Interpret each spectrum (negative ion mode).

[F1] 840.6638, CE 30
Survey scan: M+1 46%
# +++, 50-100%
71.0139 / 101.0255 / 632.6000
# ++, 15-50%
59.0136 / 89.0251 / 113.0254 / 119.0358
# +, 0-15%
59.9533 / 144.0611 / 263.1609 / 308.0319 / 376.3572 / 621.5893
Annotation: Low-mass fragments fit 89.0251 C3H5O3-, 71.0139 C3H3O2-, 59.0136 C2H3O2-. Possible markers: 89.0251 (lactate). No confident formula. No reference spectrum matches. Observed at 23.0 min.

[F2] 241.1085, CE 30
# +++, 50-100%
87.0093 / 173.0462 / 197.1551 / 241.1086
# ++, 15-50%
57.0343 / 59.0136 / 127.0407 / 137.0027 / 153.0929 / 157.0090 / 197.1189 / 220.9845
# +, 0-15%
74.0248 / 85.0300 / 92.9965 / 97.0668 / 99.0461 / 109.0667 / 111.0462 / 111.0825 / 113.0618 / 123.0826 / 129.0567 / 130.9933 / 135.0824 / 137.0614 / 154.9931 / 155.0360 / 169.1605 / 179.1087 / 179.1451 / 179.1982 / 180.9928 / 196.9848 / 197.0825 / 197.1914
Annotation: Mass differences fit CO2 to 197.1189, C5H8 to 173.0462. Tentative composition C12H17O5-. This ion alone may not settle the call. Estimated probability 0.74. The spectrum may be mixed. Observed at 22.9 min.

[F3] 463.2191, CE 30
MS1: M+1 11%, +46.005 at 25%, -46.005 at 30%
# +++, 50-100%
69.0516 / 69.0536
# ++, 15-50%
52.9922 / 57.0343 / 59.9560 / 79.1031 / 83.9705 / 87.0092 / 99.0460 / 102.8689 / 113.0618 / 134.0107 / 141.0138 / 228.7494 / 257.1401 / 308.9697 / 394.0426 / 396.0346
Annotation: Low-mass fragments fit 99.0460 C5H7O2-, 87.0092 C3H3O3-, 57.0343 C3H5O-. No confident formula. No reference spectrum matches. Observed at 22.9 min.

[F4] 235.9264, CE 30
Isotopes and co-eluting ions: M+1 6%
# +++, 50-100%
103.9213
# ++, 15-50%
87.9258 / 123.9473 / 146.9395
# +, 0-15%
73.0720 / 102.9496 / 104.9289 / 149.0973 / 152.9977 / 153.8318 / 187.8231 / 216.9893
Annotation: Reads as inorganic or metal-containing ion. Estimated probability 0.80. Observed at 22.9 min.

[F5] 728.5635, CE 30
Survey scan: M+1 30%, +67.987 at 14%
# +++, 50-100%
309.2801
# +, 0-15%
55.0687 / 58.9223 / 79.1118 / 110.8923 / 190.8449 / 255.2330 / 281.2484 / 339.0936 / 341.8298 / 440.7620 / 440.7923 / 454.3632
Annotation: Likely formula C41H80NO7P ([M-H]-, ion C41H79NO7P-). A better scan would help confirm this. Estimated probability 0.86. Observed at 22.9 min.

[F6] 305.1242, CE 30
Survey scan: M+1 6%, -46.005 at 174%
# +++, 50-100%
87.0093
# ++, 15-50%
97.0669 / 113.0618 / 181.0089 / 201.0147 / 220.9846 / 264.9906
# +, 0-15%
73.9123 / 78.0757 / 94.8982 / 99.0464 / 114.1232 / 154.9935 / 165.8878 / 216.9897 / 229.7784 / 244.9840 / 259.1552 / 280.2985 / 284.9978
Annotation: Tentative composition C13H21O8-. This ion alone may not settle the call. Observed at 22.9 min.

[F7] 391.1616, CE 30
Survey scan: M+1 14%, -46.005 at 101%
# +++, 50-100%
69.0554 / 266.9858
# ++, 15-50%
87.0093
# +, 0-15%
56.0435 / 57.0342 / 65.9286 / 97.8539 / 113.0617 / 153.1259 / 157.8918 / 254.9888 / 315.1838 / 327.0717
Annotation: Tentative composition C17H27O10-. This ion alone may not settle the call. Observed at 22.9 min.

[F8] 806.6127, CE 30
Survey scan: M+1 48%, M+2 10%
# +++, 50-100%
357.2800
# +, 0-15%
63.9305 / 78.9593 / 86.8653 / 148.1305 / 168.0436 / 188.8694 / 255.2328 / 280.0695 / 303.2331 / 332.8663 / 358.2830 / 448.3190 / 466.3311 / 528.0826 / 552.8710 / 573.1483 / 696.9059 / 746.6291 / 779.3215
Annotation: Likely the lipid PE O-42:5 (C47H86NO7P, [M-H]-). Estimated probability 0.71. Observed at 22.9 min.

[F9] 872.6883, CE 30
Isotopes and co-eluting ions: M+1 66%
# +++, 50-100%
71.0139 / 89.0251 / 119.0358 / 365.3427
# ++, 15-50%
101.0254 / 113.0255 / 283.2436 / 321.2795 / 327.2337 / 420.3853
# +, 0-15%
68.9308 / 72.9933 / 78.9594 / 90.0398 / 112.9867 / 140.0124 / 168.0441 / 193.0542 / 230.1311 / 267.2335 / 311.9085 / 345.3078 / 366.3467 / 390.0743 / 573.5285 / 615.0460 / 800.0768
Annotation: Low-mass fragments fit 89.0251 C3H5O3-, 72.9933 C2HO3-, 71.0139 C3H3O2-. Possible markers: 89.0251 (lactate). No confident formula. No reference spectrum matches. Observed at 22.9 min.

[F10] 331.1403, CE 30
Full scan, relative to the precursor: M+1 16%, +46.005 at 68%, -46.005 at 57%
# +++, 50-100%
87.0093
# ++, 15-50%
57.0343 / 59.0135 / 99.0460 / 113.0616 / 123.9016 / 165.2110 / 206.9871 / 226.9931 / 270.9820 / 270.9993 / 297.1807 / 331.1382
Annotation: Tentative composition C15H23O8-. Estimated probability 0.65. Observed at 22.8 min.

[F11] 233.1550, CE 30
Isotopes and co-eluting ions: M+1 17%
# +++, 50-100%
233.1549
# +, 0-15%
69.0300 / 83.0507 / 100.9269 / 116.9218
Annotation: The ion is C15H21O2-. Observed at 22.9 min.

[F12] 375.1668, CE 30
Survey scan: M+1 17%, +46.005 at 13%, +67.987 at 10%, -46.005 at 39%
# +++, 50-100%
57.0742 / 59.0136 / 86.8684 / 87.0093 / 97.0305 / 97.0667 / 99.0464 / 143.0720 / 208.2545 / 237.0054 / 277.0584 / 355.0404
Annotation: Tentative composition C17H27O9-. Observed at 22.8 min.

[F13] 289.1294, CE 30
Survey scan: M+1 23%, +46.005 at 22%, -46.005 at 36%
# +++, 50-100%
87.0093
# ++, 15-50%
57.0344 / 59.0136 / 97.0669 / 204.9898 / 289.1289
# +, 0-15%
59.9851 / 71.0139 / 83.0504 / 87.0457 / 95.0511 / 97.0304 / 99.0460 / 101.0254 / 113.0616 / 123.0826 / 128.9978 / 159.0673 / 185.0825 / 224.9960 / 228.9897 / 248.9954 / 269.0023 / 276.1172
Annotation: Tentative composition C13H21O7-. Estimated probability 0.72. Observed at 22.9 min.

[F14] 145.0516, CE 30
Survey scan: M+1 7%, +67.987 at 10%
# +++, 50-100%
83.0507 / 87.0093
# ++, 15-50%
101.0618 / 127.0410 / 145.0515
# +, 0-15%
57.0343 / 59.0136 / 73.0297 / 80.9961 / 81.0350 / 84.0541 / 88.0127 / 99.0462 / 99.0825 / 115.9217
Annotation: Mass differences fit H2O to 127.0410, CO2 to 101.0618. Tentative composition C6H9O4-. Estimated probability 0.90. Observed at 22.9 min.

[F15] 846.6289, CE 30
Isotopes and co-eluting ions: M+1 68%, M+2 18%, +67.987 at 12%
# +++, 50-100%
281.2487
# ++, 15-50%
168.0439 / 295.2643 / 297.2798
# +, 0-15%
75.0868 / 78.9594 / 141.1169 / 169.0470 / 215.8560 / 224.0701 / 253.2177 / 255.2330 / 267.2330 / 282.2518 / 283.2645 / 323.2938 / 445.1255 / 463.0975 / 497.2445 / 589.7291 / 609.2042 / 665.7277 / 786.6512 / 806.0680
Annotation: Likely formula C45H88NO8P ([M+HCOO]-, ion C46H89NO10P-). Estimated probability 0.83. Observed at 22.8 min.

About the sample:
Source: Homo sapiens
MS platform: Thermo Q Exactive Orbitrap
Strain: MiaPaCa-2
Extract: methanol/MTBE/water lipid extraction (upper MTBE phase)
Material: pancreatic cancer cells
This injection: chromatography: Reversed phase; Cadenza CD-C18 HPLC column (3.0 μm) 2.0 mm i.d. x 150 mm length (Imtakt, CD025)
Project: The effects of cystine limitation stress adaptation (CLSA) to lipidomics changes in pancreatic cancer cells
